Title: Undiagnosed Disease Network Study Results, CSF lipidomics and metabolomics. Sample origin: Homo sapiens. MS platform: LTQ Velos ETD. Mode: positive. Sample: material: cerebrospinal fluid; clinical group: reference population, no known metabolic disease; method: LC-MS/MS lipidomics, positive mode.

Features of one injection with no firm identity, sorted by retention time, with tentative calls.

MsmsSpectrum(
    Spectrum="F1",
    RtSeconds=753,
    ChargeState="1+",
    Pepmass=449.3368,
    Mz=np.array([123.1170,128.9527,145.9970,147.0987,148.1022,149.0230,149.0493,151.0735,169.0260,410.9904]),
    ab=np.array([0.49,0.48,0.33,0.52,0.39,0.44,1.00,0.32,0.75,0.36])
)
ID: Best ion formula, uncertain: C26H45N2O4+. This scan alone may not settle the call.

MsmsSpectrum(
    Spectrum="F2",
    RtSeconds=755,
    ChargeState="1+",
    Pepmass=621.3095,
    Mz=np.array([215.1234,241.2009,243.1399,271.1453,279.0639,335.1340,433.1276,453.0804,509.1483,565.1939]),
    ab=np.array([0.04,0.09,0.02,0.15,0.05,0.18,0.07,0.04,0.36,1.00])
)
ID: Ion formula C33H51O7P2+; adduct and structure open. This scan alone may not settle the call. Much of the strong signal is not assigned to this ion.

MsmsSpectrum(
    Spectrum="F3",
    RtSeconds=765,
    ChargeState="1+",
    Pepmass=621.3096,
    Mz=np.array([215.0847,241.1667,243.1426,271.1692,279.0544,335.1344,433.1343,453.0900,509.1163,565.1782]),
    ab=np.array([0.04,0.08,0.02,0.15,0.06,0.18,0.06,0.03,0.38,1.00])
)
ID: Ion formula C33H51O7P2+; adduct and structure open. This scan alone may not settle the call. Much of the strong signal is not assigned to this ion.

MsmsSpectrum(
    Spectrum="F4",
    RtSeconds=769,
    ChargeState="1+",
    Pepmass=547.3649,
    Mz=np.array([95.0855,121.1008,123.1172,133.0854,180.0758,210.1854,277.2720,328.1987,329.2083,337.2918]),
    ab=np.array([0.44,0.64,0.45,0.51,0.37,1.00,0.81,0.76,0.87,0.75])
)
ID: Low-mass fragments fit 123.1172 C9H15+, 121.1008 C9H13+, 95.0855 C7H11+. No formula scored well. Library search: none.

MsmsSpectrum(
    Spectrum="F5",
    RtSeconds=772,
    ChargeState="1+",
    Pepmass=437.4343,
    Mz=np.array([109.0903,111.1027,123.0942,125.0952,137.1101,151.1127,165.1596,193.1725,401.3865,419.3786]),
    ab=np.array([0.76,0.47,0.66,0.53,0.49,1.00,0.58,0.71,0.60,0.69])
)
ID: Ion formula C29H57O2+; adduct and structure open. This scan alone may not settle the call. Much of the strong signal is not assigned to this ion.

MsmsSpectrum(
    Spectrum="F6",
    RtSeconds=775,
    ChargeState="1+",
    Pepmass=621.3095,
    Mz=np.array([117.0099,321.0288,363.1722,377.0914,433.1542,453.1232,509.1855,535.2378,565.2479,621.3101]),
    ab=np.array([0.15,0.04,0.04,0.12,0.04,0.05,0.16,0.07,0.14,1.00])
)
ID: [M+H]+ of C33H50O7P2; best candidate, uncertain: CC(C)(C)c1ccc(OP2OCC3(CO2)COP(=O)(Oc2ccc(C(C)(C)C)cc2C(C)(C)C)OC3)c(C(C)(C)C)c1.
Candidates for C33H50O7P2 [M+H]+, with the chance of each: CC(C)(C)c1ccc(OP2OCC3(CO2)COP(=O)(Oc2ccc(C(C)(C)C)cc2C(C)(C)C)OC3)c(C(C)(C)C)c1: 55%; none of these: 45%
Fragment ions: 321.0288 C11H15O7P2+; 363.1722 C20H28O4P+; 377.0914 C15H23O7P2+; 433.1542 C19H31O7P2+; 453.1232 C21H27O7P2+; 509.1855 C25H35O7P2+; 535.2378 C28H41O6P2+ (C5H10O lost); 565.2479 C29H43O7P2+ (C4H8 lost); 621.3101 precursor

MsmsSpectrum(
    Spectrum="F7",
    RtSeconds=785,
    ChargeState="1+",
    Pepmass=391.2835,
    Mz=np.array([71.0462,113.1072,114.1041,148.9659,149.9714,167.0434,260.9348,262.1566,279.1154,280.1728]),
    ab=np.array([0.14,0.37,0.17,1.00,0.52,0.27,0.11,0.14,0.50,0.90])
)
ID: Best ion formula, uncertain: C24H39O4+. This scan alone may not settle the call. Much of the strong signal is not assigned to this ion.

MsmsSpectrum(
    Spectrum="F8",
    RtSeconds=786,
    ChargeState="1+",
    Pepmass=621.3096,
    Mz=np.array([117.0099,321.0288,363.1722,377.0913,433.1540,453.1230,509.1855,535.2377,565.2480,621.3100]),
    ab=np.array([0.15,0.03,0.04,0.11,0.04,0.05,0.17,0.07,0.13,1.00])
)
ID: [M+H]+ of C33H50O7P2; best candidate, uncertain: CC(C)(C)c1ccc(OP2OCC3(CO2)COP(=O)(Oc2ccc(C(C)(C)C)cc2C(C)(C)C)OC3)c(C(C)(C)C)c1.
Candidates for C33H50O7P2 [M+H]+, with the chance of each: CC(C)(C)c1ccc(OP2OCC3(CO2)COP(=O)(Oc2ccc(C(C)(C)C)cc2C(C)(C)C)OC3)c(C(C)(C)C)c1: 55%; none of these: 45%
Fragment ions: 321.0288 C11H15O7P2+; 363.1722 C20H28O4P+; 377.0913 C15H23O7P2+; 433.1540 C19H31O7P2+; 453.1230 C21H27O7P2+; 509.1855 C25H35O7P2+; 535.2377 C28H41O6P2+ (C5H10O lost); 565.2480 C29H43O7P2+ (C4H8 lost); 621.3100 precursor

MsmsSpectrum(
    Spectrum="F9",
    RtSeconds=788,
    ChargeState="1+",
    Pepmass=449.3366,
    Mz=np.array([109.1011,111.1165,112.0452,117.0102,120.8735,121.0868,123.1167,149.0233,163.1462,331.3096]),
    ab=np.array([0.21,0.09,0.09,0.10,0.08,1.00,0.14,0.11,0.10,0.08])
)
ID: Best ion formula, uncertain: C26H45N2O4+. This scan alone may not settle the call.

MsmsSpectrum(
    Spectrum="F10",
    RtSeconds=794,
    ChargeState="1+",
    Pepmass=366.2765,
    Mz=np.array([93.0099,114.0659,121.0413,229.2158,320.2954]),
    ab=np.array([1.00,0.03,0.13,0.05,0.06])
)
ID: Formula candidates: C18H41NO4P+ 0.09. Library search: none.

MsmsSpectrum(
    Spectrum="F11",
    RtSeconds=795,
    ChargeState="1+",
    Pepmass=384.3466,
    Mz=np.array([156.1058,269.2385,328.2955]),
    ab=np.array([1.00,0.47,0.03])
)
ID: Ion formula C23H46NO3+; adduct and structure open. This scan alone may not settle the call. Much of the strong signal is not assigned to this ion.

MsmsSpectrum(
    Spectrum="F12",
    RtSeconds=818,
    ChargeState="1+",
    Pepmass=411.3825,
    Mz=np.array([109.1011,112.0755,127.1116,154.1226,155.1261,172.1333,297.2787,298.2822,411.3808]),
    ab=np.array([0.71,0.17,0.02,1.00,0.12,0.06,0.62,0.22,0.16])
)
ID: Ion C26H51O3+, likely [M+H]+ of C26H50O3; structure open.

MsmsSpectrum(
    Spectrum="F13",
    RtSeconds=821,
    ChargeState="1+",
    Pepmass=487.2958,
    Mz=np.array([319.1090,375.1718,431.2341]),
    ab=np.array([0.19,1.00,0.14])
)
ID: [M+H]+ of C29H43O4P; best candidate, uncertain: CC(C)(C)c1cc2c(c(C(C)(C)C)c1)OP(=O)(O)Oc1c(cc(C(C)(C)C)cc1C(C)(C)C)C2. Likely class: Organic phosphoric acids and derivatives.
Candidates for C29H43O4P [M+H]+, with the chance of each: CC(C)(C)c1cc2c(c(C(C)(C)C)c1)OP(=O)(O)Oc1c(cc(C(C)(C)C)cc1C(C)(C)C)C2: 54%; CC(C)(C)c1ccc2c(C(C)(C)C)c1Cc1c(C(C)(C)C)ccc(c1C(C)(C)C)OP(=O)(O)O2: 4%; COP1(=O)Oc2c(cc(C(C)(C)C)cc2C(C)(C)C)-c2cc(C(C)(C)C)cc(C(C)(C)C)c2O1: 4%; CC(C)(C)c1cc2c(c(C(C)(C)C)c1)Cc1c(cc(C(C)(C)C)cc1C(C)(C)C)OP(=O)(O)O2: 4%; none of these: 34%
Fragment ions: 319.1090 C17H20O4P+; 375.1718 C21H28O4P+; 431.2341 C25H36O4P+ (C4H8 lost)

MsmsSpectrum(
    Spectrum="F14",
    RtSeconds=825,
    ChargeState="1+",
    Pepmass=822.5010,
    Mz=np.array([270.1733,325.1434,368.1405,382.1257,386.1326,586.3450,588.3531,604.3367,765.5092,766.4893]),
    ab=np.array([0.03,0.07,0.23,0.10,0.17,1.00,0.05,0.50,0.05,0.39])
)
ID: Ion C48H69N3NaO7+, likely [M+Na]+ of C48H69N3O7; structure open. This scan alone may not settle the call.
Candidates for C48H69N3O7 [M+Na]+, with the chance of each: CC(C)(C)c1cc(Cn2c(=O)n(Cc3cc(C(C)(C)C)c(O)c(C(C)(C)C)c3)c(=O)n(Cc3cc(C(C)(C)C)c(O)c(C(C)(C)CO)c3)c2=O)cc(C(C)(C)C)c1O (in silico): 5%; CC(C)(C)c1cc(Cn2c(=O)n(Cc3cc(C(C)(C)C)c(O)c(C(C)(C)C)c3)c(=O)n(C(O)c3cc(C(C)(C)C)c(O)c(C(C)(C)C)c3)c2=O)cc(C(C)(C)C)c1O (in silico): 3%; CC(C)(C)c1cc(Cn2c(=O)n(Cc3cc(C(C)(C)C)c(O)c(C(C)(C)C)c3)c(=O)n(Cc3cc(C(C)(C)C)c(O)c(C(C)(C)C)c3O)c2=O)cc(C(C)(C)C)c1O (in silico): 3%; none of these: 89%
Fragment ions: 325.1434 C20H21O4+; 382.1257 C19H21NNaO6+; 586.3450 C30H49N3NaO7+

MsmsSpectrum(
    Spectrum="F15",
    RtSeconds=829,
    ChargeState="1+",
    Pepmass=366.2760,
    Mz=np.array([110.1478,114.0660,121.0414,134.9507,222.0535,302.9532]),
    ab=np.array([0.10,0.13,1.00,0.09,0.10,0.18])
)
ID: Best ion formula, uncertain: C18H41NO4P+.
